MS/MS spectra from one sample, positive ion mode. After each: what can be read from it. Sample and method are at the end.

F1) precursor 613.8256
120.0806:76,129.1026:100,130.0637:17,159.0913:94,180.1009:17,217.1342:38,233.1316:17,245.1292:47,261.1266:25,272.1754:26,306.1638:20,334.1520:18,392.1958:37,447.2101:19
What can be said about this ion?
Fragments with one fitting formula: 129.1026 C6H13N2O+, 120.0806 C8H10N+. tR 368 s.

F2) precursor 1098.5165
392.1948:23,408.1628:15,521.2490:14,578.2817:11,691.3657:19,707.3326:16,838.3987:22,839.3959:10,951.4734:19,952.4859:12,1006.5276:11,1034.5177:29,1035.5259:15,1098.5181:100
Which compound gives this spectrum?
[M+H]+ of C56H75N9O10S2; a weak lead is CCC(C)C1NC(=O)C(Cc2c[nH]c3ccccc23)NC(=O)C(Cc2ccccc2)NC(=O)C(Cc2ccccc2)NC(=O)C2CCCN2C(=O)C(CC[S+](C)[O-])NC(=O)C(CC(C)C)NC(=O)C(CC[S+](C)[O-])NC1=O or something close to it. Class: Carboxylic acids and derivatives. tR 376 s.
Fragment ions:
- 1098.5181 precursor
- 1035.5259 C55H73N9O9S+•
- 1034.5177 C55H72N9O9S+ (loss of CH4OS)
- 951.4734 C49H71N6O9S2+
Chance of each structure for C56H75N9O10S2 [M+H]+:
- 41% CCC(C)C1NC(=O)C(Cc2c[nH]c3ccccc23)NC(=O)C(Cc2ccccc2)NC(=O)C(Cc2ccccc2)NC(=O)C2CCCN2C(=O)C(CC[S+](C)[O-])NC(=O)C(CC(C)C)NC(=O)C(CC[S+](C)[O-])NC1=O
- 21% Cyclolinopeptide G, CCC(C)C1NC(=O)C(Cc2c[nH]c3ccccc23)NC(=O)C(Cc2ccccc2)NC(=O)C(Cc2ccccc2)NC(=O)C2CCCN2C(=O)C(CC[S+](C)[O-])NC(=O)C(C(C)CC)NC(=O)C(CC[S+](C)[O-])NC1=O
- 38% none of these

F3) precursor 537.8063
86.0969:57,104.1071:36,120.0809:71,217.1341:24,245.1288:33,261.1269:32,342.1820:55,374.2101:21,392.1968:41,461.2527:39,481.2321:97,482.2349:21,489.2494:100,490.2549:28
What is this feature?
Fragments with one fitting formula: 120.0809 C8H10N+, 104.1071 C5H14NO+, 86.0969 C5H12N+. tR 392 s.

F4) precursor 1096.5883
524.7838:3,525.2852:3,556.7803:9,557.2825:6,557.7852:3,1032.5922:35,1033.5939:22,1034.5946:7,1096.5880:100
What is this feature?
[M+Na]+ of C56H83N9O10S; a weak lead is CCC(C)C1N=C(O)C(CC(C)C)N=C(O)C(CC[S+](C)[O-])N=C(O)C(C(C)CC)N=C(O)C(C(C)C)N=C(O)C(Cc2ccccc2)N=C(O)C(Cc2ccccc2)N=C(O)C2CCCN2C(=O)C2CCCN2C1=O or something close to it. tR 392 s.

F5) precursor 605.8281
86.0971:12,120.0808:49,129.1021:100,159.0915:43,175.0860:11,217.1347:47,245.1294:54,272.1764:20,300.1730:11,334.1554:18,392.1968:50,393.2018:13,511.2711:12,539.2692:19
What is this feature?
Fragments with one fitting formula: 159.0915 C10H11N2+, 129.1021 C6H13N2O+, 120.0808 C8H10N+, 86.0971 C5H12N+. tR 393 s.

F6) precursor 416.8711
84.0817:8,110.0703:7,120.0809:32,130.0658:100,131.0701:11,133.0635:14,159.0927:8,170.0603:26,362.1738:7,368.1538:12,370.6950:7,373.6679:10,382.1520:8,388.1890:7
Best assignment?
Fragments with one fitting formula: 130.0658 C9H8N+, 120.0809 C8H10N+. tR 393 s.

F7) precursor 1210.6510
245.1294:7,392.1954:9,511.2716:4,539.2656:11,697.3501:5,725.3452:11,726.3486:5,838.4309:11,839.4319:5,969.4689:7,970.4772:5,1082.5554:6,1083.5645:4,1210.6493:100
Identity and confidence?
No confident match or formula. tR 394 s.

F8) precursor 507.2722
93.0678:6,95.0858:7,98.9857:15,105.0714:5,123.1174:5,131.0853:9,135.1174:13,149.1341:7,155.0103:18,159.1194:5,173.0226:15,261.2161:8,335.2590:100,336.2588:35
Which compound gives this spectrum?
Probably LPG 18:3, C24H43O9P, as [M+H]+. tR 395 s.
Fragment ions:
- 335.2590 C21H35O3+
- 155.0103 C3H8O5P+
- 135.1174 C10H15+
- 131.0853 C10H11+
- 123.1174 C9H15+
- 95.0858 C7H11+

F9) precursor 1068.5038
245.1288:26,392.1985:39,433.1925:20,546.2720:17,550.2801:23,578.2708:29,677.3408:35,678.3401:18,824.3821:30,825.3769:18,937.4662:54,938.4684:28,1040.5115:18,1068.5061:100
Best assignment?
C55H74N9O9S2+; most likely C55H73N9O9S2 as [M+H]+. No structure assigned. tR 399 s.
Fragment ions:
- 1068.5061 precursor
- 1040.5115 C54H74N9O8S2+ (loss of CO)
- 938.4684 C51H68N7O6S2+
Chance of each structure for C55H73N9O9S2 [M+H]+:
- 27% Cyclolinopeptide I, CSCCC1NC(=O)C(C(C)C)NC(=O)C(Cc2c[nH]c3ccccc23)NC(=O)C(Cc2ccccc2)NC(=O)C(Cc2ccccc2)NC(=O)C2CCCN2C(=O)C(CC[S+](C)[O-])NC(=O)C(CC(C)C)NC1=O
- 11% CCC(C)C1NC(=O)C(CC[S+](C)[O-])NC(=O)C(C(C)C)NC(=O)C(Cc2c[nH]c3ccccc23)NC(=O)C(Cc2ccccc2)NC(=O)C(Cc2ccccc2)NC(=O)C2CCCN2C(=O)C(CCSC)NC1=O (in silico)
- 4% CSCCC1N=C(O)C(CC(C)C)N=C(O)C(CC[S+](C)[O-])N=C(O)C(C(C)C)N=C(O)C(Cc2c[nH]c3ccccc23)N=C(O)C(Cc2ccccc2)N=C(O)C(Cc2ccccc2)N=C(O)C2CCCN2C1=O
- 58% none of these

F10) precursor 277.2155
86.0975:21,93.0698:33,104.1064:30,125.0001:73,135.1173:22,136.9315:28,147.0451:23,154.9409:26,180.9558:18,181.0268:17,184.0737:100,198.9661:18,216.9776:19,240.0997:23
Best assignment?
Fragments with one fitting formula: 135.1173 C10H15+, 93.0698 C7H9+. tR 404 s.

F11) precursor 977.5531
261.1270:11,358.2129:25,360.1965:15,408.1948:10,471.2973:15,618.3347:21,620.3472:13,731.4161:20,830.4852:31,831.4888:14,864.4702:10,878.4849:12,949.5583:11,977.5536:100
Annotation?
[M+H]+ of C51H76N8O9S; a weak lead is Cyclolinopeptide E, CCC(C)C1NC(=O)C(Cc2ccccc2)NC(=O)C(C(C)CC)NC(=O)C2CCCN2C(=O)C(Cc2ccccc2)NC(=O)C(C(C)C)NC(=O)C(C(C)CC)NC(=O)C(CC[S+](C)[O-])NC1=O or something close to it. Class: Carboxylic acids and derivatives. tR 407 s.
Fragment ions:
- 977.5536 precursor
- 949.5583 C50H77N8O8S+ (loss of CO)
- 878.4849 C46H68N7O8S+ (loss of C5H9NO)
- 864.4702 C45H66N7O8S+
Chance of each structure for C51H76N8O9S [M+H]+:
- 30% CCC(C)C1N=C(O)C(Cc2ccccc2)N=C(O)C(CC(C)C)N=C(O)C2CCCN2C(=O)C(Cc2ccccc2)N=C(O)C(C(C)C)N=C(O)C(CC(C)C)N=C(O)C(CC[S+](C)[O-])N=C1O
- 10% Cyclolinopeptide E, CCC(C)C1NC(=O)C(Cc2ccccc2)NC(=O)C(C(C)CC)NC(=O)C2CCCN2C(=O)C(Cc2ccccc2)NC(=O)C(C(C)C)NC(=O)C(C(C)CC)NC(=O)C(CC[S+](C)[O-])NC1=O
- 60% none of these

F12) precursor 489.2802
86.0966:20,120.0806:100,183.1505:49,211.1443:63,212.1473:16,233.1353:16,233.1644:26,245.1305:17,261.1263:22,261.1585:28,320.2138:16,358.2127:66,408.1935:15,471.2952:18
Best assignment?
Fragments with one fitting formula: 120.0806 C8H10N+, 86.0966 C5H12N+. tR 408 s.

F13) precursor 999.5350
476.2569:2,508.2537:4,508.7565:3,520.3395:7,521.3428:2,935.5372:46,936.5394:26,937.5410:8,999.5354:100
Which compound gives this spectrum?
[M+Na]+ of C51H76N8O9S; a weak lead is Cyclolinopeptide E, CCC(C)C1NC(=O)C(Cc2ccccc2)NC(=O)C(C(C)CC)NC(=O)C2CCCN2C(=O)C(Cc2ccccc2)NC(=O)C(C(C)C)NC(=O)C(C(C)CC)NC(=O)C(CC[S+](C)[O-])NC1=O or something close to it. Class: Carboxylic acids and derivatives. tR 408 s.
Fragment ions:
- 999.5354 precursor
- 935.5372 C50H72N8NaO8+ (loss of CH4OS)
Chance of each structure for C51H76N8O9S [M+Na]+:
- 30% CCC(C)C1N=C(O)C(Cc2ccccc2)N=C(O)C(CC(C)C)N=C(O)C2CCCN2C(=O)C(Cc2ccccc2)N=C(O)C(C(C)C)N=C(O)C(CC(C)C)N=C(O)C(CC[S+](C)[O-])N=C1O
- 10% Cyclolinopeptide E, CCC(C)C1NC(=O)C(Cc2ccccc2)NC(=O)C(C(C)CC)NC(=O)C2CCCN2C(=O)C(Cc2ccccc2)NC(=O)C(C(C)C)NC(=O)C(C(C)CC)NC(=O)C(CC[S+](C)[O-])NC1=O
- 60% none of these

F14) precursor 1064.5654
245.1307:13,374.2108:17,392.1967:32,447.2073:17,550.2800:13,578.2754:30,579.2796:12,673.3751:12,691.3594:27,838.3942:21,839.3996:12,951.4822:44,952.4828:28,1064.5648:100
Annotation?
[M+H]+ of C57H77N9O9S; a weak lead is Cyclolinopeptide D, CCC(C)C1NC(=O)C(Cc2c[nH]c3ccccc23)NC(=O)C(Cc2ccccc2)NC(=O)C(Cc2ccccc2)NC(=O)C2CCCN2C(=O)C(C(C)CC)NC(=O)C(C(C)CC)NC(=O)C(CC[S+](C)[O-])NC1=O or something close to it. tR 418 s.
Fragment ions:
- 1064.5648 precursor
- 952.4828 C55H66N7O6S+
- 951.4822 C51H67N8O8S+
Chance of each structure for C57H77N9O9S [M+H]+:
- 19% Cyclolinopeptide D, CCC(C)C1NC(=O)C(Cc2c[nH]c3ccccc23)NC(=O)C(Cc2ccccc2)NC(=O)C(Cc2ccccc2)NC(=O)C2CCCN2C(=O)C(C(C)CC)NC(=O)C(C(C)CC)NC(=O)C(CC[S+](C)[O-])NC1=O
- 15% CCC(C)C1NC(=O)C(Cc2c[nH]c3ccccc23)NC(=O)C(Cc2ccccc2)NC(=O)C(Cc2ccccc2)NC(=O)C2CCCN2C(=O)C(CC(C)C)NC(=O)C(CC(C)C)NC(=O)C(CC[S+](C)[O-])NC1=O
- 66% none of these

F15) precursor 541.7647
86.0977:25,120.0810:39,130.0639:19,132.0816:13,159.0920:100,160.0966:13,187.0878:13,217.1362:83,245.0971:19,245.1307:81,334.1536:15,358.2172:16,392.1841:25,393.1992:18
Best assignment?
Fragments with one fitting formula: 159.0920 C10H11N2+, 120.0810 C8H10N+. tR 423 s.

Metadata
Source given for the study: food metagenome
Acquired on: maXis
Material: golden flaxseed
Extract: ethanol
Method: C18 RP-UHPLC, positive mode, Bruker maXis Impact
Food type: Flax_seeds
Setting: food
Data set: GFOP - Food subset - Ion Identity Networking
